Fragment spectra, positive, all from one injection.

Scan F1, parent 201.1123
81.071 (11.3) [C6H9+]  109.063 (31.0)  110.065 (6.3)  141.090 (100.0) [C8H13O2+ (loss of C2H4O2)]  142.095 (12.3)  169.086 (53.0) [C9H13O3+ (loss of CH4O)]  170.087 (6.8)  187.096 (9.0) [C9H15O4+ (loss of CH2)]
What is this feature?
Ion C10H17O4+, likely [M+H]+ of C10H16O4; structure open. A better scan would help confirm this. Confidence 0.84. RT = 4.6 min.
Ranked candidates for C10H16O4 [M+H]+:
- dimethyl cyclohexane-1,1-dicarboxylate, COC(=O)C1(C(=O)OC)CCCCC1 6%
- dimethyl cyclohexanedicarboxylate, COC(=O)C1CCC(C(=O)OC)CC1 6%
- other 88%

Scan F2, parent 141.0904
81.070 (49.9) [C6H9+ (loss of C2H4O2)]  82.073 (12.1)  98.973 (3.4)  109.064 (82.3) [C7H9O+ (loss of CH4O)]  110.067 (6.6)  128.954 (4.1)  141.090 (100.0) [C8H13O2+ (precursor)]
What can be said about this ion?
Ion formula C8H13O2+; adduct and structure open. A better scan would help confirm this. Confidence 0.91. RT = 4.6 min.
Ranked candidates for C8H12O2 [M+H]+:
- methyl (2E)-4-methylhexa-2,5-dienoate, C=CC(C)C=CC(=O)OC 6%
- methyl spiro[2.3]hexane-6-carboxylate, COC(=O)C1CCC12CC2 4%
- other 90%

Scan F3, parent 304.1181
85.062 (11.9)  131.047 (11.5)  147.048 (14.6)  173.023 (15.0)  187.042 (11.1)  199.072 (12.3)  201.018 (31.2)  202.980 (11.1)  203.034 (100.0) [C11H7O4+]  204.037 (24.9)  215.034 (15.8) [C12H7O4+ (loss of C4H11NO)]  242.086 (12.3)  269.080 (89.7) [C16H13O4+ (loss of H2O + NH3)]  287.087 (51.4)
Which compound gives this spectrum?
Ion C16H18NO5+, likely [M+NH4]+ of C16H14O5; structure open. Likely class: Coumarins and derivatives. Confidence 0.81. RT = 4.7 min.
Ranked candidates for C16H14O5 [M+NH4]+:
- Heraclenin, CC1(C)OC1COc1c2occc2cc2ccc(=O)oc12 20%
- HY-N3480, C=C(C)C(O)COc1c2occc2cc2ccc(=O)oc12 5%
- Oxypeucedanin, CC1(C)OC1COc1c2ccoc2cc2oc(=O)ccc12 4%
- isoheraclenin, CC(C)C(=O)COc1c2occc2cc2ccc(=O)oc12 3%
- other 68%

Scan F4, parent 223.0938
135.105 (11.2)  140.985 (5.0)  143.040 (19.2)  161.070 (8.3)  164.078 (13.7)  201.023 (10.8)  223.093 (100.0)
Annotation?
Ion formula probably C10H16NaO4+. RT = 4.7 min

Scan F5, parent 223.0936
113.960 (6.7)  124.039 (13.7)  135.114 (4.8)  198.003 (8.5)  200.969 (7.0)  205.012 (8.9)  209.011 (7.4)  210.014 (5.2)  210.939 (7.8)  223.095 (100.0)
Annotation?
Reads as siloxane background ion. A better scan would help confirm this. Confidence 0.93. RT = 4.8 min

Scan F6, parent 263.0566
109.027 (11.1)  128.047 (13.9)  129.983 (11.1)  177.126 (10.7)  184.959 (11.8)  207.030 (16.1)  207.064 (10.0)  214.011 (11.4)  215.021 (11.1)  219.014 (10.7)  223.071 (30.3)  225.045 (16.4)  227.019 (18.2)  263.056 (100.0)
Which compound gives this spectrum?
Reads as siloxane background ion. A better scan would help confirm this. Confidence 0.93. RT = 4.8 min

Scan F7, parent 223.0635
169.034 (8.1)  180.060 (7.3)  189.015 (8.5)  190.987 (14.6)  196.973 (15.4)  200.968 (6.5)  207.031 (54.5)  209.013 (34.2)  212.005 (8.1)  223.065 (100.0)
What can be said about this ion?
Reads as siloxane background ion. Confidence 0.95. RT = 4.8 min

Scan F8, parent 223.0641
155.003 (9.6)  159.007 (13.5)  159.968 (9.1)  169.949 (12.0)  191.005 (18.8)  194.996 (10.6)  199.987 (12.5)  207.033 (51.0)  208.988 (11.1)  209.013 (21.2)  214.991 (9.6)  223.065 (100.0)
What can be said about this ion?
Reads as siloxane background ion. A better scan would help confirm this. Confidence 0.93. RT = 4.8 min

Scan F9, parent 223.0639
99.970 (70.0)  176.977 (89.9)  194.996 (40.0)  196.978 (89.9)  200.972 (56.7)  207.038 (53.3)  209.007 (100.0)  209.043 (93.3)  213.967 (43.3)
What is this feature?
Reads as siloxane background ion. A better scan would help confirm this. Confidence 0.93. RT = 4.9 min

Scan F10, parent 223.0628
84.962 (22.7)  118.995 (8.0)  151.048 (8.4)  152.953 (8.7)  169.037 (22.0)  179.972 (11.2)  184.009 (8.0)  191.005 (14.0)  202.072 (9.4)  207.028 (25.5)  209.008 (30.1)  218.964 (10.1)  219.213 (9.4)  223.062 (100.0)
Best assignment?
Reads as siloxane background ion. A better scan would help confirm this. Confidence 0.93. RT = 4.9 min

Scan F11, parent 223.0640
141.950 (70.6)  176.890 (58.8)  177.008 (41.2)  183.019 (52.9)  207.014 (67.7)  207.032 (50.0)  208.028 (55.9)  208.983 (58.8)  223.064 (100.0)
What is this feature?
Reads as siloxane background ion. A better scan would help confirm this. Confidence 0.93. RT = 4.9 min

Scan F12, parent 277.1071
148.046 (5.2)  153.018 (6.4) [C7H5O4+]  164.969 (5.8)  171.024 (5.4)  193.049 (54.3) [C10H9O4+ (loss of C5H8O)]  207.097 (5.2)  231.984 (5.8)  254.956 (6.4)  259.087 (8.3)  261.146 (6.2)  264.067 (6.0)  274.996 (6.4)  275.078 (5.8)  277.107 (100.0) [C15H17O5+ (precursor)]
What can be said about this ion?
Ion formula probably C15H17O5+. Confidence 0.79. RT = 5.0 min

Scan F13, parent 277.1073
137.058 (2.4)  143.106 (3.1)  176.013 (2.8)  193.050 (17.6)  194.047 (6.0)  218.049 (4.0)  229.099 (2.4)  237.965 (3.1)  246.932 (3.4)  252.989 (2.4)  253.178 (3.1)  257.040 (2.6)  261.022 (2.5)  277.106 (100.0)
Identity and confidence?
Ion formula probably C15H17O5+. A better scan would help confirm this. RT = 5.0 min

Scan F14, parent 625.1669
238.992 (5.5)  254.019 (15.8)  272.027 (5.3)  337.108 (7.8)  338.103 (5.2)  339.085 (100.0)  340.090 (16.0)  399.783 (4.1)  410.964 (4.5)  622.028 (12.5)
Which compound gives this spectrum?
Ion formula probably C33H30NaO11+. Likely class: Coumarins and derivatives. Confidence 0.72. RT = 5.1 min.
Ranked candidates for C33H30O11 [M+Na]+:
- COc1c2c(c(OCC3OC3(C)C)c3occc13)OC1(C=C2)OC(COc2c3ccoc3cc3oc(=O)ccc23)C(C)(C)O1 12%
- C=C(C)C(COc1c2occc2c(OC)c2ccc(=O)oc12)OC(C)(C)C(O)COc1c2ccoc2cc2oc(=O)ccc12 7%
- COc1c2ccoc2c(OCC2OC3(C=Cc4cc5ccoc5c(OCC5OC5(C)C)c4O3)OC2(C)C)c2oc(=O)ccc12 (in silico) 3%
- other 78%

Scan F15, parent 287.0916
85.064 (7.7) [C5H9O+]  147.043 (3.2) [C9H7O2+]  203.034 (70.0) [C11H7O4+ (loss of C5H8O)]  204.038 (5.8)  287.091 (100.0) [C16H15O5+ (precursor)]
What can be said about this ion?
[M+H]+ of C16H14O5, probably Oxypeucedanin, CC1(C)OC1COc1c2ccoc2cc2oc(=O)ccc12. Likely class: Coumarins and derivatives. Confidence 0.85. RT = 5.1 min.
Ranked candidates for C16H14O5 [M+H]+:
- Oxypeucedanin, CC1(C)OC1COc1c2ccoc2cc2oc(=O)ccc12 85%
- Pabulenol, C=C(C)C(O)COc1c2ccoc2cc2oc(=O)ccc12 3%
- other 12%

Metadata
Organism: Citrus medica
Mass spectrometer: maXis 4G
Extract: ethanol
Material: leaf
Strain: Citron
Project: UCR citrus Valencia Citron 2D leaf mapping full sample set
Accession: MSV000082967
